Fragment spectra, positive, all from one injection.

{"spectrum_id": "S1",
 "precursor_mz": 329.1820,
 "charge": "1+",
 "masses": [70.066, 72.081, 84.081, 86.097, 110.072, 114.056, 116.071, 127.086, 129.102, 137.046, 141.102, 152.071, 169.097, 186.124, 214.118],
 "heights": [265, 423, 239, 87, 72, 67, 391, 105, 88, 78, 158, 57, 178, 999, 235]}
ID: Tentatively Asn-Val-Pro, CC(C)C(NC(=O)C(N)CC(N)=O)C(=O)N1CCCC1C(=O)O or a related isomer (C14H24N4O5, [M+H]+). Likely class: Carboxylic acids and derivatives. Retention time: 33 s.
Chance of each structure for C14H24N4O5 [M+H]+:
- Asn-Val-Pro, CC(C)C(NC(=O)C(N)CC(N)=O)C(=O)N1CCCC1C(=O)O (60%)
- something else (40%)

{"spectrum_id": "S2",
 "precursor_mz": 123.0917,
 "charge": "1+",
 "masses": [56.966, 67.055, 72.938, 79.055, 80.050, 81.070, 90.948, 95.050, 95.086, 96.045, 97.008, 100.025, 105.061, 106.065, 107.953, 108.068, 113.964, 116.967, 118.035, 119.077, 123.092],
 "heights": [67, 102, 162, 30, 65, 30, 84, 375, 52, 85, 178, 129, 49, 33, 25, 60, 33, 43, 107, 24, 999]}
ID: Tentative composition C7H11N2+. May be an in-source fragment. Retention time: 34 s.

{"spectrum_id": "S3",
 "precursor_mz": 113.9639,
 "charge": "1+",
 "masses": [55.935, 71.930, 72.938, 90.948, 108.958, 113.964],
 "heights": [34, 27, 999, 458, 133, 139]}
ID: Likely iron adduct ion: FeC2H4NO+. Retention time: 34 s.

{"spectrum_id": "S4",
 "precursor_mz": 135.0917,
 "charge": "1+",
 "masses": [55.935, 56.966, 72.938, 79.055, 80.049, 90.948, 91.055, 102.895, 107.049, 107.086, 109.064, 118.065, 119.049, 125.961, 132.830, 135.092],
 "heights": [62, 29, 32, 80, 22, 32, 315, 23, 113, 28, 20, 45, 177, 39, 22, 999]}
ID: Neutral losses: NH3 to 118.065. Ion formula C8H11N2+; adduct and structure open. Retention time: 35 s.

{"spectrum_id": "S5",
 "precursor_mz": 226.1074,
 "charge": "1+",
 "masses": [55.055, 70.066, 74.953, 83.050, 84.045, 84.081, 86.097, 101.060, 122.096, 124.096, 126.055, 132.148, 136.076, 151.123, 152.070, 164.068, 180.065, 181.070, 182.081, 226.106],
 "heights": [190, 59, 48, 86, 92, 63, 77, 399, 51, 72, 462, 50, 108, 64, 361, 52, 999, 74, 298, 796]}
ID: Neutral losses: C2H6O to 180.065. Fragments with one fitting formula: 136.076 C8H10NO+, 126.055 C6H8NO2+, 101.060 C5H9O2+. Ranked ion formulas (unconfirmed): C11H16NO4+ 0.84. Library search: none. Retention time: 37 s.

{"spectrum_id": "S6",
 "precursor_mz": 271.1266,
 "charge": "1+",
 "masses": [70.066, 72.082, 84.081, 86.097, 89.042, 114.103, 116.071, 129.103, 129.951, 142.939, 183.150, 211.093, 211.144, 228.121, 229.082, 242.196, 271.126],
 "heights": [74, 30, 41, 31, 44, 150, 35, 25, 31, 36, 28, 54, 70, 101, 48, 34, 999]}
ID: Neutral losses: HNCO to 228.121. Tentative composition C10H20N2NaO5+. Another ion of the same compound would help confirm this. Retention time: 37 s.

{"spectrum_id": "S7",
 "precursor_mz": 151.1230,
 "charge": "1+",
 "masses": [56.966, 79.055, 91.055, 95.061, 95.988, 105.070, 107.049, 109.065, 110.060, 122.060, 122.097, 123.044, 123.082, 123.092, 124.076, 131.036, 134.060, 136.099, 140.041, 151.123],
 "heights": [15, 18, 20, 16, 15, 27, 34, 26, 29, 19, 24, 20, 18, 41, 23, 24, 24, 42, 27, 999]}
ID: Neutral losses: C2H4 to 123.092, C4H8 to 95.061. Ion C9H15N2+, likely [M+H]+ of C9H14N2; structure open. Retention time: 38 s.

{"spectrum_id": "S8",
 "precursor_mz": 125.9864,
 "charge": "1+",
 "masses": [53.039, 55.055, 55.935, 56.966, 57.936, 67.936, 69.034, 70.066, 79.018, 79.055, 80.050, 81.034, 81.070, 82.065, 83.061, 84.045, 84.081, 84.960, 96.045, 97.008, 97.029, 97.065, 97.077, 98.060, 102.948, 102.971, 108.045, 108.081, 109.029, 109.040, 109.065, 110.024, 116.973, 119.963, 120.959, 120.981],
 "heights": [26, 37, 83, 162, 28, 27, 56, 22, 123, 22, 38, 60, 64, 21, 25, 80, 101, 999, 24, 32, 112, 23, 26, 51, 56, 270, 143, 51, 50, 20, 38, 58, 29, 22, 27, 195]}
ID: Likely calcium adduct ion: CaC3H4NO2+. Retention time: 38 s.

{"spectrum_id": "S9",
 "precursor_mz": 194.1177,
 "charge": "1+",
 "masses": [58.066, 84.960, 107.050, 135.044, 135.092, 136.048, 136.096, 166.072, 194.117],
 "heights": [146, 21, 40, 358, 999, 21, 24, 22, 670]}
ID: Neutral losses: C3H9N to 135.044. Tentative composition C11H16NO2+. Retention time: 40 s.

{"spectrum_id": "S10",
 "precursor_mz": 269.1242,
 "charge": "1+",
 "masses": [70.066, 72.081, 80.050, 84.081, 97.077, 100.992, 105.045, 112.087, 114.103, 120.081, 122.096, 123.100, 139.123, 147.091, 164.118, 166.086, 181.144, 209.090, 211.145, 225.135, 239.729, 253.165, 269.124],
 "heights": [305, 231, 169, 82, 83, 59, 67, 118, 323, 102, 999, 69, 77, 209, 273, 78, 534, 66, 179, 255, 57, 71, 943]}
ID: Neutral losses: CO2 to 225.135. Fragments with one fitting formula: 122.096 C8H12N+, 114.103 C5H12N3+, 70.066 C4H8N+. Often a marker: 70.066 (proline immonium); isomers are possible. Ranked ion formulas (unconfirmed): C11H17N4O4+ 0.62. The first would be C11H16N4O4 as [M+H]+. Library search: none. Retention time: 40 s.

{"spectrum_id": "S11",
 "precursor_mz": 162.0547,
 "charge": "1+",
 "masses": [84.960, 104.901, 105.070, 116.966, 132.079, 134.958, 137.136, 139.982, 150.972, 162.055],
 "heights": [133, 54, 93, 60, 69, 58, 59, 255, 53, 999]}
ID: Tentative composition C9H8NO2+. This scan alone may not settle the call. Retention time: 41 s.

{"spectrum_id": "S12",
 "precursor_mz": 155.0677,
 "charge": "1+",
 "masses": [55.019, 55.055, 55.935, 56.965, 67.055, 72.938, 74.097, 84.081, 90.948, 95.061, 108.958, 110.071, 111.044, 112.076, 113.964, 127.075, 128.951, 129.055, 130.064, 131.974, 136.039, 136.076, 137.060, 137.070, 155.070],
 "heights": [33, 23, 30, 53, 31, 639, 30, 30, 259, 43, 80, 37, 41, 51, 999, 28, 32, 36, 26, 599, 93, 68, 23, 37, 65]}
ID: No confident formula. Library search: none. Retention time: 41 s.

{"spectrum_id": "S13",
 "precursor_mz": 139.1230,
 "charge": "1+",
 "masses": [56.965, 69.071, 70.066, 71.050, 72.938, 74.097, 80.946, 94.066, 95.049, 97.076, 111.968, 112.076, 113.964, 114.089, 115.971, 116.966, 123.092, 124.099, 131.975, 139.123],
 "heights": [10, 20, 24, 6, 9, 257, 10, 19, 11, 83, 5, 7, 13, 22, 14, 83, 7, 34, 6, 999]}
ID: Neutral losses: C3H6 to 97.076. Ion C8H15N2+, likely [M+H]+ of C8H14N2; structure open. Retention time: 42 s.

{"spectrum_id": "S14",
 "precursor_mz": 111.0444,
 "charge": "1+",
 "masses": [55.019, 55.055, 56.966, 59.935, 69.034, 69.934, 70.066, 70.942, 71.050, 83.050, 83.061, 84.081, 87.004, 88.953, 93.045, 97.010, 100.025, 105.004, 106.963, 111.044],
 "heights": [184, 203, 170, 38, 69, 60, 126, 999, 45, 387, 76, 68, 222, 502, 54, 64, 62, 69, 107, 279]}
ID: Neutral losses: CO to 83.050. Fragments with one fitting formula: 83.050 C5H7O+, 69.034 C4H5O+. No confident formula. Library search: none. Retention time: 44 s.

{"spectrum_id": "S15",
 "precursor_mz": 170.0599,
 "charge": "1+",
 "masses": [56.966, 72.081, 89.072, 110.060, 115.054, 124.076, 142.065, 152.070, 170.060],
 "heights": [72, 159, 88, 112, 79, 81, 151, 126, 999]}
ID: Neutral losses: CO to 142.065. Ion formula C11H8NO+; adduct and structure open. Retention time: 50 s.

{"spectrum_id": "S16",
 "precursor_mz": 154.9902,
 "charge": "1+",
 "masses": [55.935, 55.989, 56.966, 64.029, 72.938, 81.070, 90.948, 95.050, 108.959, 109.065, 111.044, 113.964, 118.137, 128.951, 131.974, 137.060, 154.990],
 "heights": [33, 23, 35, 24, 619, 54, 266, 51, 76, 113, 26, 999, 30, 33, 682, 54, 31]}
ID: Likely inorganic or metal-containing ion. Retention time: 60 s.

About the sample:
Sample origin: Rattus norvegicus
Instrument: Q Exactive
Method: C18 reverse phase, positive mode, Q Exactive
Extract: methanol-water methanol-water (1:1)
Sleep: sleep deprivation
Treatment: prebiotic diet (GOS and polydextrose)
Material: feces
Strain: Sprague Dawley
Latitude and longitude as deposited: 42.06 N, 87.67 W
Time: time point 3
Title: ONR Primary - Stool and Plasma
Tags: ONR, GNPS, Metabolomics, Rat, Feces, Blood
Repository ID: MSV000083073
